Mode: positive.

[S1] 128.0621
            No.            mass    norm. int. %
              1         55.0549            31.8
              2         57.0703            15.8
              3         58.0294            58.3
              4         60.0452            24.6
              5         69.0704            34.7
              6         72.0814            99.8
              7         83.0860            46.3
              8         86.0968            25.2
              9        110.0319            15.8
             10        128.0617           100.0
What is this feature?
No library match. No confident formula. tR 5.6 min.

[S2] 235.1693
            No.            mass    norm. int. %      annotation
              1         57.0706            36.9 C4H9+ (piece *C(C)(C)C)
              2         95.0857             1.6        C7H11+
              3        109.1018             1.4
              4        123.0444             1.9       C7H7O2+
              5        179.1067            34.9 C11H15O2+ (piece *c1cc(C=O)cc(C(C)(C)C)c1O)
              6        200.8130             0.8
              7        214.8307             1.1
              8        217.1942             0.9
              9        218.8845             6.4
             10        219.1379             1.2
             11        235.1691           100.0 C15H23O2+ precursor
Which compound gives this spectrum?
Likely 3,5-Ditert-butyl-4-hydroxybenzaldehyde, CC(C)(C)c1cc(C=O)cc(C(C)(C)C)c1O (C15H22O2, [M+H]+). (p = 0.88). tR 5.7 min.
Ranked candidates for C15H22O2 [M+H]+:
3,5-Ditert-butyl-4-hydroxybenzaldehyde, CC(C)(C)c1cc(C=O)cc(C(C)(C)C)c1O 0.88
3,5-Di-tert-butylsalicylaldehyde, CC(C)(C)c1cc(C=O)c(O)c(C(C)(C)C)c1 0.06
none of these 0.06

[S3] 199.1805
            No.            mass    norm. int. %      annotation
              1         51.8957             2.5
              2         55.0549             3.2
              3         69.0705             2.6
              4         72.0449             6.5       C3H6NO+
              5         74.0970           100.0       C4H12N+
              6         83.0860             6.4        C6H11+
              7         91.0547             2.9
              8        100.0762            34.5 C5H10NO+ (C6H13N lost)
              9        129.0701            31.2
             10        143.0856            31.6
             11        156.0930             2.6
             12        157.0650             2.3
             13        157.1011            22.8
             14        158.0726             4.5
             15        171.0802             4.5
             16        171.1166            19.2
             17        181.0998             2.5
             18        199.1804            23.8 C11H23N2O+ precursor
What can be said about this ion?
Likely formula C11H22N2O ([M+H]+, ion C11H23N2O+). Class: Organic carbonic acids and derivatives. This scan alone may not settle the call. (p = 0.86). tR 5.7 min.
Ranked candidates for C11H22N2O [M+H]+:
3-cyclohexyl-1,1-diethylurea, CCN(CC)C(=O)NC1CCCCC1 0.21
none of these 0.79

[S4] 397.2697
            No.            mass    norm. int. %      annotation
              1         83.0497            10.1        C5H7O+
              2        151.0751             2.7
              3        182.1903           100.0      C12H24N+
              4        222.2451             8.3
              5        305.1106             2.5
              6        332.2588             3.5
What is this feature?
Tentative composition C21H37N2O5+. This scan alone may not settle the call. (p = 0.72). tR 5.7 min.

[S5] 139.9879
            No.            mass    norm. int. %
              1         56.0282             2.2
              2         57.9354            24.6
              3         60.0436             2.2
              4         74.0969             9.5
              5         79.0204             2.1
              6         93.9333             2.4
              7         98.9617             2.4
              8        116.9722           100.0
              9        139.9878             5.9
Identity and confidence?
Reads as inorganic or metal-containing ion. This scan alone may not settle the call. (p = 0.78). tR 5.7 min.

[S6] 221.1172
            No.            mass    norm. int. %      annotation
              1         55.0185             7.9        C3H3O+
              2         57.0705            30.8         C4H9+
              3         71.0498            12.4        C4H7O+
              4         73.0473            42.7
              5         88.9242             4.3
              6         91.0579           100.0
              7        114.0728             5.0
              8        133.1013             4.9 C10H13+ (C3H4O3 lost)
              9        137.0597            23.1 C8H9O2+ (C5H8O lost)
             10        151.0730             4.4
             11        161.0959            55.7 C11H13O+ (C2H4O2 lost)
             12        165.0546            76.2 C9H9O3+ (C4H8 lost)
             13        168.2109             4.7
             14        175.1114            15.8 C12H15O+ (CH2O2 lost)
             15        179.1067            75.9 C11H15O2+ (C2H2O lost)
             16        193.1223             8.5 C12H17O2+ (CO lost)
             17        203.1059            10.9
             18        221.1168            53.9 C13H17O3+ precursor
Annotation?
Likely formula C13H16O3 ([M+H]+, ion C13H17O3+). (p = 0.81). tR 5.7 min.

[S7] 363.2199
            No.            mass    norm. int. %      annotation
              1         55.0186            13.4        C3H3O+
              2         57.0705            63.8         C4H9+
              3         67.0663             4.5
              4         71.0862            50.5        C5H11+
              5         73.0289           100.0       C3H5O2+
              6         85.1018            30.0        C6H13+
              7        105.0007            98.6      C3H5O2S+
              8        177.0211            11.6      C6H9O4S+
              9        219.0657            30.4
             10        329.2765             4.4
Which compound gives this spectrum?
Tentative composition C18H35O5S+. (p = 0.80). tR 5.7 min.
Ranked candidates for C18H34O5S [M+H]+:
CCCCCCCCCCCCOC(=O)CCS(=O)CCC(=O)O (in silico) 0.17
none of these 0.83

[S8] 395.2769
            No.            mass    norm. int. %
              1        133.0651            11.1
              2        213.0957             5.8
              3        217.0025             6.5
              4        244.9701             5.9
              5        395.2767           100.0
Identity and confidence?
Tentative composition C21H40NaO5+. This ion alone may not settle the call. tR 5.7 min.

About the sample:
Listed for the study as a whole: Botrytis cinerea, Bacillus subtilis
Instrument: Q Exactive HF
Method: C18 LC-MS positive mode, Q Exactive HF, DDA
Title: Botrytis-Bacillus - Interaction
